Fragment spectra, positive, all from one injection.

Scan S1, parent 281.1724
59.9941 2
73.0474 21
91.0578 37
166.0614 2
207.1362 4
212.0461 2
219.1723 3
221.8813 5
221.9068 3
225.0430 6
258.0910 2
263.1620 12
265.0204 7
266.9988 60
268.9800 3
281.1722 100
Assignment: Reads as siloxane background ion. Observed at 212 s.

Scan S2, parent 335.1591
72.0814 100 C4H10N+
74.0967 5 C4H12N+
89.8986 6
118.0865 28 C5H12NO2+
120.0810 93 C8H10N+
142.0860 8 C7H12NO2+ loss of C10H11NO3
166.0859 18 C9H12NO2+ loss of C8H11NO3
190.0859 9 C11H12NO2+ loss of C6H11NO3
236.0884 22
321.1223 6
326.3483 6
335.1566 32
Assignment: Ion formula probably C17H23N2O5+. Observed at 212 s.

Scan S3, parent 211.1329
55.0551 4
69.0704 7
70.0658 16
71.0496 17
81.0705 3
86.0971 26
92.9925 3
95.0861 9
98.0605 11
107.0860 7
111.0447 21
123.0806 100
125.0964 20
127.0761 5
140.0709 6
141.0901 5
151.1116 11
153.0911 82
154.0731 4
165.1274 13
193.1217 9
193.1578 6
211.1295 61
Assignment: Mass differences fit CH2O2 to 165.1274, C2H4O2 to 151.1116. Small ions: 165.1274 C11H17O+, 140.0709 C7H10NO2+, 125.0964 C8H13O+, 123.0806 C8H11O+, 111.0447 C6H7O2+, 107.0860 C8H11+, 95.0861 C7H11+, 71.0496 C4H7O+, 69.0704 C5H9+. Observed at 213 s.

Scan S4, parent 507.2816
70.0660 4
71.0044 4
86.0971 19 C5H12N+
116.0706 8 C5H10NO2+
138.0543 5
138.8451 4
149.0695 5
154.1594 5 C10H20N+
165.0656 10 C8H9N2O2+
166.0497 31 C8H8NO3+
173.1079 4 C11H13N2+
205.1344 24 C12H17N2O+
219.1195 24
219.1456 8 C8H19N4O3+
219.1561 4
233.1282 100 C13H17N2O2+
261.1231 24 C14H17N2O3+
279.1322 7
318.2183 4 C18H28N3O2+ loss of C7H11NO5
346.2122 8 C19H28N3O3+ loss of C6H11NO4
374.2058 5
Assignment: Ion formula probably C25H39N4O7+. This ion alone may not settle the call. Observed at 214 s.

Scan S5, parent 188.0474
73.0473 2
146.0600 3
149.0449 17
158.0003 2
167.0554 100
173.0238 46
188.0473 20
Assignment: Reads as siloxane background ion. Observed at 214 s.

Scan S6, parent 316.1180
67.9974 5
69.0705 88 C5H9+
71.9818 5
83.9496 6
86.0966 10 C5H12N+
91.0544 11 C7H7+
95.0494 18 C6H7O+
96.9919 6 C4HO3+
146.0597 22 C9H8NO+ loss of C8H10O4
214.1221 7
239.9885 6
242.1174 100 C15H16NO2+ loss of C2H2O3
270.1115 24
288.1211 6
306.9205 6
Assignment: Likely formula C17H17NO5 ([M+H]+, ion C17H18NO5+). Observed at 214 s.
Candidates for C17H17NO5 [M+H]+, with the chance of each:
- O=C(O)C(Cc1ccccc1)N1C(=O)C2C3CCC(O3)C2C1=O (34%)
- CC1(C)C2CCC1(C(=O)Nc1ccc3c(c1)OCO3)C(=O)C2=O (6%)
- none of these (60%)

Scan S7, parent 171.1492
55.0549 15 C4H7+ loss of C5H12N2O
56.9656 2
69.0704 5 C5H9+ loss of C4H10N2O
72.0450 88 C3H6NO+ loss of C6H13N
83.0861 34 C6H11+ loss of C3H8N2O
89.0714 100 C3H9N2O+ loss of C6H10
93.0701 2
100.1125 13 C6H14N+ loss of C3H5NO
107.0857 11 C8H11+ loss of CH8N2O
111.0808 8 C7H11O+ loss of C2H8N2
125.0962 36 C8H13O+ loss of CH6N2
143.0864 2
148.9766 2
153.0901 4
171.1491 88 C9H19N2O+ precursor
Assignment: Likely formula C9H18N2O ([M+H]+, ion C9H19N2O+). Observed at 214 s.
Candidates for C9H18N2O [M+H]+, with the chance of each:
- 3-Cyclohexyl-1,1-dimethylurea, CN(C)C(=O)NC1CCCCC1 (48%)
- none of these (52%)

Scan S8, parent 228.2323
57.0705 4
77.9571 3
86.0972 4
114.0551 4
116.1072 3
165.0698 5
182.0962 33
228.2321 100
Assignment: The ion is C14H30NO+. This scan alone may not settle the call. Observed at 214 s.

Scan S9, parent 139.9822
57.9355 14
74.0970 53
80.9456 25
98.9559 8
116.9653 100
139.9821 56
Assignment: Reads as inorganic or metal-containing ion. Observed at 215 s.

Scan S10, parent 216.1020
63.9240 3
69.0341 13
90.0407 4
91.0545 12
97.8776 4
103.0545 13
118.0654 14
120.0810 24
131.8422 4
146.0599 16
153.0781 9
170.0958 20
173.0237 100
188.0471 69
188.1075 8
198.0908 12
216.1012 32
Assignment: Ion formula probably C13H14NO2+. Much of the strong signal is not assigned to this ion. Observed at 215 s.

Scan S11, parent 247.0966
124.0872 100
129.0697 12 C10H9+ loss of C4H6O4
142.0770 23
145.0643 10 C10H9O+ loss of C4H6O3
148.0872 6
157.1012 51 C12H13+ loss of C2H2O4
159.0798 8 C11H11O+ loss of C3H4O3
161.0955 6 C11H13O+ loss of C3H2O3
167.0852 9 C13H11+ loss of CH4O4
185.0962 91 C13H13O+ loss of CH2O3
203.1062 7 C13H15O2+ loss of CO2
247.0961 10 C14H15O4+ precursor
Assignment: The ion is C14H15O4+. Observed at 216 s.

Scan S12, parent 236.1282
55.0550 4 C4H7+ loss of C9H11NO3
57.0706 4
58.9170 4
67.0549 10 C5H7+ loss of C8H11NO3
72.0280 3
82.0657 22 C5H8N+ loss of C8H10O3
84.0106 3
95.0495 15 C6H7O+ loss of C7H11NO2
108.0446 4 C6H6NO+ loss of C7H12O2
110.0604 21 C6H8NO+ loss of C7H10O2
120.0812 4
124.0762 4 C7H10NO+ loss of C6H8O2
127.0752 15 C7H11O2+ loss of C6H7NO
133.0891 5
148.1120 100 C10H14N+ loss of C3H4O3
152.0704 23 C8H10NO2+ loss of C5H8O
176.1071 26 C11H14NO+ loss of C2H4O2
208.1333 18 C12H18NO2+ loss of CO
213.8316 3
221.0634 20
225.8498 3
236.1293 6 C13H18NO3+ precursor
Assignment: Likely formula C13H17NO3 ([M+H]+, ion C13H18NO3+). Observed at 217 s.

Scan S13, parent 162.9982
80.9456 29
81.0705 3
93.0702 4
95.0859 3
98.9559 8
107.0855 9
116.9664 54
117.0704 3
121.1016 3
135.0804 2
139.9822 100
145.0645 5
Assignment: Reads as inorganic or metal-containing ion. This scan alone may not settle the call. Observed at 219 s.

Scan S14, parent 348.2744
54.6049 4
57.0706 12 C4H9+
74.0970 100 C4H12N+
78.1265 4
121.3721 4
160.7748 4
172.0755 4
223.4271 11
Assignment: The ion is C18H38NO5+. Observed at 221 s.

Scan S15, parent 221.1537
57.0338 4
73.0473 39
81.0703 6 C6H9+ loss of C8H12O2
83.0857 5 C6H11+ loss of C8H10O2
85.0656 4 C5H9O+ loss of C9H12O
91.0579 100
93.0704 7 C7H9+ loss of C7H12O2
95.0861 6 C7H11+ loss of C7H10O2
97.0657 4 C6H9O+ loss of C8H12O
105.0702 11 C8H9+ loss of C6H12O2
107.0862 7 C8H11+ loss of C6H10O2
109.0649 4
109.1014 5 C8H13+ loss of C6H8O2
111.0808 13 C7H11O+ loss of C7H10O
113.0598 10 C6H9O2+ loss of C8H12
119.0857 24 C9H11+ loss of C5H10O2
121.1015 12 C9H13+ loss of C5H8O2
133.1010 22 C10H13+ loss of C4H8O2
135.1164 4
137.0964 12 C9H13O+ loss of C5H8O
145.1013 4 C11H13+ loss of C3H8O2
147.0814 5 C10H11O+ loss of C4H10O
147.1168 60 C11H15+ loss of C3H6O2
149.0952 16
161.0958 5 C11H13O+ loss of C3H8O
161.1324 19 C12H17+ loss of C2H4O2
165.0907 5 C10H13O2+ loss of C4H8
169.0404 4
175.1480 26 C13H19+ loss of CH2O2
179.1441 7 C12H19O+ loss of C2H2O
185.1333 5 C14H17+ loss of 2 H2O
193.1597 5 C13H21O+ loss of CO
203.1431 13 C14H19O+ loss of H2O
221.1536 19 C14H21O2+ precursor
Assignment: Likely formula C14H20O2 ([M+H]+, ion C14H21O2+). Observed at 221 s.

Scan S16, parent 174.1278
88.0220 3
118.0652 5 C8H8N+ loss of C4H8
132.0808 26 C9H10N+ loss of C3H6
139.1452 3
144.0812 3 C10H10N+ loss of C2H6
145.0887 5 C10H11N+•
158.0957 3
159.1043 10 C11H13N+•
174.1277 100 C12H16N+ precursor
Assignment: Likely 2,2,4-Trimethyl-1,2-dihydroquinoline, CC1=CC(C)(C)Nc2ccccc21 (C12H15N, [M+H]+). Class: Quinolines and derivatives. Observed at 222 s.
Candidates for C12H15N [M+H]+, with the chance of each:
- 2,2,4-Trimethyl-1,2-dihydroquinoline, CC1=CC(C)(C)Nc2ccccc21 (85%)
- none of these (15%)

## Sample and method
Listed for the study as a whole: Botrytis cinerea, Bacillus subtilis
Mass spectrometer: Q Exactive HF
Method: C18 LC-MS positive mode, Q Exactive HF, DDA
Dataset: Botrytis-Bacillus - Interaction
